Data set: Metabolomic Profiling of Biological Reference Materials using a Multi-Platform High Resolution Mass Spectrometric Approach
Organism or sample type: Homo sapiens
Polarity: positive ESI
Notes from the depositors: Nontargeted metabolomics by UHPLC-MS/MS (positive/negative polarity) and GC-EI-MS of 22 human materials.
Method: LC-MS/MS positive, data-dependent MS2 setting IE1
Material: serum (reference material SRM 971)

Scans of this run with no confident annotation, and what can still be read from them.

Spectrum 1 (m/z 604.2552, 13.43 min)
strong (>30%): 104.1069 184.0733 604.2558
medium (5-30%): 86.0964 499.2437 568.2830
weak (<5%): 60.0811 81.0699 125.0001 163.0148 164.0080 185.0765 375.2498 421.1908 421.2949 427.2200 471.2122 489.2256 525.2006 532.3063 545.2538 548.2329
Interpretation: By mass alone: 104.1069 C5H14NO+, 86.0964 C5H12N+.

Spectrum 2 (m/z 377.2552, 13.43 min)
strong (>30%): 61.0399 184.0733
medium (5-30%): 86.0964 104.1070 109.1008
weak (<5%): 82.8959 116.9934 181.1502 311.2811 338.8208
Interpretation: By mass alone: 109.1008 C8H13+, 104.1070 C5H14NO+, 86.0964 C5H12N+.

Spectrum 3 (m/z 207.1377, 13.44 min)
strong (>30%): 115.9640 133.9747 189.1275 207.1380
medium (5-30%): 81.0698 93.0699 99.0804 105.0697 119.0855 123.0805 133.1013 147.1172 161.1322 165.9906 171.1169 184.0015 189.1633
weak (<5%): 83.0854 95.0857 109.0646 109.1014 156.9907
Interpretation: The ion is C13H19O2+.

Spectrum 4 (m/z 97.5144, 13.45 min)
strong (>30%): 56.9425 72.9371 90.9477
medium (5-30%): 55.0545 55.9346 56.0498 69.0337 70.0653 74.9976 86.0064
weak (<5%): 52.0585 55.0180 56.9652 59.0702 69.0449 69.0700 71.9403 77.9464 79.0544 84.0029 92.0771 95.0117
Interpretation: Not annotated.

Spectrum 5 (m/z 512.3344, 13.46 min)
strong (>30%): 104.1069 [C5H14NO+] 184.0733 [C5H15NO4P+] 512.3344 [C24H51NO8P+ (precursor)]
medium (5-30%): 86.0963 [C5H12N+] 494.3234 [C24H49NO7P+ (loss of H2O)]
weak (<5%): 56.9258 60.0810 125.0000 185.0766 258.1106 311.2582
Interpretation: A weak lead: LPC 16:0;O, C24H50NO8P, [M+H]+.

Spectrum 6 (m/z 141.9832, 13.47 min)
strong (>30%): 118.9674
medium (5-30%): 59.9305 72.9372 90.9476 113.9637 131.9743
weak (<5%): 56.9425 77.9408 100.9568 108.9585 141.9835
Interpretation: Reads as inorganic or metal-containing ion.

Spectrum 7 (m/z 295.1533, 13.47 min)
strong (>30%): 277.2161
medium (5-30%): 67.0543 [C5H7+] 69.0699 [C5H9+] 71.0856 [C5H11+] 81.0700 [C6H9+] 83.0855 [C6H11+] 92.0790 93.0699 [C7H9+] 95.0854 [C7H11+] 99.0806 [C6H11O+ (loss of C10H12O4)] 109.1014 [C8H13+ (loss of C8H10O5)] 121.1011 [C9H13+ (loss of C7H10O5)] 123.0805 [C8H11O+ (loss of C8H12O4)] 125.0960 [C8H13O+ (loss of C8H10O4)] 135.1170 [C10H15+ (loss of C6H8O5)] 147.1167 [C11H15+ (loss of C5H8O5)] 149.1324 [C11H17+ (loss of C5H6O5)] 151.1125 [C10H15O+ (loss of C6H8O4)] 184.0736 [C9H12O4+•] 240.0992 [C12H16O5+•] 249.2207 259.2052
Interpretation: The ion is C16H23O5+. This ion alone may not settle the call.

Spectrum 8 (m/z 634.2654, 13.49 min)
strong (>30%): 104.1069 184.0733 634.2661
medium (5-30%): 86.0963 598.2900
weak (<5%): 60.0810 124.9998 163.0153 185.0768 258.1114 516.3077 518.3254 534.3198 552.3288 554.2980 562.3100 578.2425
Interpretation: By mass alone: 104.1069 C5H14NO+, 86.0963 C5H12N+.

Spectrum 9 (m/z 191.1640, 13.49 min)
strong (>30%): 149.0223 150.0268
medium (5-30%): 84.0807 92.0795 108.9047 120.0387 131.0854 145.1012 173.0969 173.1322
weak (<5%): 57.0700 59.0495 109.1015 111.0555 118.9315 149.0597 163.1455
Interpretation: Tentative composition C10H23O3+. This spectrum alone may not be enough to confirm it. Much of the strong signal is not assigned to this ion.

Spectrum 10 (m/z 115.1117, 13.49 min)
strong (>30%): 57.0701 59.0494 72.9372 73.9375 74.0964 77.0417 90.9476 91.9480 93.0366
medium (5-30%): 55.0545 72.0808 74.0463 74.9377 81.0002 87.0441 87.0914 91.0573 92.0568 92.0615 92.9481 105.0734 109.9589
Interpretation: Likely formula C7H14O ([M+H]+, ion C7H15O+). Much of the strong signal is not assigned to this ion.

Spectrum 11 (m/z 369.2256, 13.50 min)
strong (>30%): 81.0701 95.0852 99.0804 109.1010 147.1167 161.1325 165.1274 167.0699 184.0733 315.1964 333.2050 369.2225
medium (5-30%): 67.0543 71.0856 95.0491 107.0492 121.1012 135.1167 137.0598 149.0598 151.1116 181.0861
Interpretation: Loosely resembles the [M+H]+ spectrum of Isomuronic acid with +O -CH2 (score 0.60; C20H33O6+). Candidate ion formulas, none certain: C20H33O6+ (score 0.46, explains 100%). Neutral losses: 2 H2O to 333.2050. By mass alone: 165.1274 C11H17O+, 161.1325 C12H17+, 151.1116 C10H15O+, 147.1167 C11H15+, 137.0598 C8H9O2+, 135.1167 C10H15+, 121.1012 C9H13+, 109.1010 C8H13+, 107.0492 C7H7O+, 99.0804 C6H11O+, 95.0852 C7H11+, 95.0491 C6H7O+, 81.0701 C6H9+, 71.0856 C5H11+, 67.0543 C5H7+.

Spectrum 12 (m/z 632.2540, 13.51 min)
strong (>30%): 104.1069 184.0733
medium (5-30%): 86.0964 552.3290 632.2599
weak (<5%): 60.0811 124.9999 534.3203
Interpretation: By mass alone: 104.1069 C5H14NO+, 86.0964 C5H12N+.

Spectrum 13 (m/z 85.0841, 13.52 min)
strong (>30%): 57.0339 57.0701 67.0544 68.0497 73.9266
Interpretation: The ion is C5H10N+. The selected precursor is its M+1 isotope peak.

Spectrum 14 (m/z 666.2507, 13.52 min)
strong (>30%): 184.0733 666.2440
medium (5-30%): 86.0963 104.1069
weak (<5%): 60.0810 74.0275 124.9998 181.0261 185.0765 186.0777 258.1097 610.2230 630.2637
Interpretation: By mass alone: 104.1069 C5H14NO+, 86.0963 C5H12N+.

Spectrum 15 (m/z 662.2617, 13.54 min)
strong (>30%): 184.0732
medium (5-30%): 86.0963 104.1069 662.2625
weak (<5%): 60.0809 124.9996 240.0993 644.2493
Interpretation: By mass alone: 104.1069 C5H14NO+, 86.0963 C5H12N+.
